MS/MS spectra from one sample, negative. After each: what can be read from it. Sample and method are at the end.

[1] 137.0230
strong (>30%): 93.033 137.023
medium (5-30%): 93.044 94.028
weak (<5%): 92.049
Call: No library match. Tentative formulas, best first: C7H5O3-, score 0.96. The first would be C7H6O3 as [M-H]-. Neutral losses: CO2 to 93.033. The spectrum may be mixed. RT 4.9 min. Collision energy 30.

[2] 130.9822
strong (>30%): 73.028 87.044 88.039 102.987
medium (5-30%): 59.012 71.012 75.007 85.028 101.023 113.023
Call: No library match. No confident formula. Neutral losses: CO to 102.987. The spectrum may be mixed. RT 4.9 min. Collision energy 30.

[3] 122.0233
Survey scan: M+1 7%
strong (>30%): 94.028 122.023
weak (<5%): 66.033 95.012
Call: Ion C6H4NO2-, likely [M-H]- of C6H5NO2; structure open. Estimated probability 0.89. RT 4.9 min. Collision energy 30.
Peak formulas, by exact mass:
66.033: C4H4N- (C2O2 lost)
94.028: C5H4NO- (CO lost)
95.012: C5H3O2- (HCN lost)
122.023: C6H4NO2- precursor

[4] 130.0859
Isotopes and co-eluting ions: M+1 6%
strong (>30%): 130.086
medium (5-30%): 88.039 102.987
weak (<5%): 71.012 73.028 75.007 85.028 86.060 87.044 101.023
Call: Ion C6H12NO2-, likely [M-H]- of C6H13NO2; structure open. Estimated probability 0.86. RT 4.9 min. Collision energy 30.
Peak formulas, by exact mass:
71.012: C3H3O2- (C3H9N lost)
73.028: C3H5O2- (C3H7N lost)
85.028: C4H5O2- (C2H7N lost)
86.060: C4H8NO- (C2H4O lost)
87.044: C4H7O2- (C2H5N lost)
88.039: C3H6NO2- (C3H6 lost)
130.086: C6H12NO2- precursor

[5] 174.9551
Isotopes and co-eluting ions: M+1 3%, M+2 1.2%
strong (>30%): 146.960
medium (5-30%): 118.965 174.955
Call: Reads as inorganic or metal-containing ion. Estimated probability 0.80. RT 4.9 min. Collision energy 30.

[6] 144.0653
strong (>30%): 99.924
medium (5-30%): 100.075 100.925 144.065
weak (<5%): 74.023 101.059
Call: The ion is C6H10NO3-. Much of the strong signal is not assigned to this ion. The spectrum may be mixed. RT 4.9 min. Collision energy 30.

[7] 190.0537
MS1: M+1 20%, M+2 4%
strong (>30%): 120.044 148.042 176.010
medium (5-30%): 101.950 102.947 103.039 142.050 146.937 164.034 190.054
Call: The ion is C7H12NO3S-. RT 4.9 min. Collision energy 30.

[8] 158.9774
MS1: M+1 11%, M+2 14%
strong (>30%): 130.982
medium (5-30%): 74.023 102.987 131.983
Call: Likely magnesium adduct ion: MgC3H3O6-. This scan alone may not settle the call. Estimated probability 0.84. RT 5.0 min. Collision energy 30.

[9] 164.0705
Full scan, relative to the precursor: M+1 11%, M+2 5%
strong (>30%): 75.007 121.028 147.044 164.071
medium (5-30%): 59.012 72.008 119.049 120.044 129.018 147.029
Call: [M-H]- of C9H11NO2; probably Phenylalanine, NC(Cc1ccccc1)C(=O)O or a near isomer. Likely class: Carboxylic acids and derivatives. Estimated probability 0.83. RT 5.0 min. Collision energy 30.
Peak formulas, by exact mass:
59.012: C2H3O2- (C7H7N lost)
72.008: C2H2NO2- (C7H8 lost)
119.049: C8H7O- (CH3NO lost)
120.044: C7H6NO- (C2H4O lost)
121.028: C7H5O2- (C2H5N lost)
147.044: C9H7O2- (NH3 lost)
164.071: C9H10NO2- precursor
Structure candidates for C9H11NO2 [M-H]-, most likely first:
Phenylalanine, NC(Cc1ccccc1)C(=O)O, p=48%
none of these, p=52%

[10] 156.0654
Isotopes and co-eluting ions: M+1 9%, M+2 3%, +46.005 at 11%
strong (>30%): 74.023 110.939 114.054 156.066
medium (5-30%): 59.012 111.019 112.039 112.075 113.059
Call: Best ion formula, uncertain: C7H10NO3-. Estimated probability 0.67. RT 5.0 min. Collision energy 30.
Peak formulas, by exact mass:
59.012: C2H3O2- (C5H7NO lost)
74.023: C2H4NO2- (C5H6O lost)
112.039: C5H6NO2- (C2H4O lost)
112.075: C6H10NO- (CO2 lost)
113.059: C6H9O2- (HNCO lost)
114.054: C5H8NO2- (C2H2O lost)
156.066: C7H10NO3- precursor
Structure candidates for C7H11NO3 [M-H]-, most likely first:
CC(C)=CC(=O)NCC(=O)O, p=13%
Tiglylglycine, CC=C(C)C(=O)NCC(=O)O, p=8%
none of these, p=79%

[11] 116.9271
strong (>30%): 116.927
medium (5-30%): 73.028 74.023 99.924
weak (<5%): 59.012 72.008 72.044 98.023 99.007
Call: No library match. No confident formula. RT 5.0 min. Collision energy 30.

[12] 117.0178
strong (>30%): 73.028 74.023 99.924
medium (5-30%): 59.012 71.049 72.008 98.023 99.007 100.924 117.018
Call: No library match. No confident formula. Neutral losses: CO2 to 73.028. By mass alone: 73.028 C3H5O2-, 72.008 C2H2NO2-, 59.012 C2H3O2-. The spectrum may be mixed. RT 5.0 min. Collision energy 30.

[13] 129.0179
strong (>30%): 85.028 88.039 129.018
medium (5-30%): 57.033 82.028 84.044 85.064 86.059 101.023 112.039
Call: The ion is C5H5O4-. This scan alone may not settle the call. The spectrum may be mixed. RT 5.0 min. Collision energy 30.

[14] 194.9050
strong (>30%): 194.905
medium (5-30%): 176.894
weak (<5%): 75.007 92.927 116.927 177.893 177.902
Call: Reads as inorganic or metal-containing ion. Estimated probability 0.80. RT 5.0 min. Collision energy 30.

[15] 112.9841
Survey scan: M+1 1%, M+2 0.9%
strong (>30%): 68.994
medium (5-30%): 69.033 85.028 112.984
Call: Likely Trifluoroacetic acid, O=C(O)C(F)(F)F (C2HF3O2, [M-H]-). Estimated probability 0.82. RT 5.0 min. Collision energy 30.
Peak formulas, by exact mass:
68.994: CF3- (CO2 lost)
112.984: C2F3O2- precursor
Structure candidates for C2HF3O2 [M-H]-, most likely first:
Trifluoroacetic acid, O=C(O)C(F)(F)F, p=82%
none of these, p=18%

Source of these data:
Sample origin: Mus musculus
Mass spectrometer: Thermo Q Exactive Orbitrap
Preparation in this study: 20 mg kidney homogenized in cold methanol with 2-chlorophenylalanine, filtered; HSS T3 reversed-phase UPLC, Q Exactive Orbitrap, positive and negative modes.
Strain: C57BL/6
Material: kidney
Time: day 21 after surgery
Treatment: unilateral ischemia-reperfusion (UIR)
Method: negative mode
Study: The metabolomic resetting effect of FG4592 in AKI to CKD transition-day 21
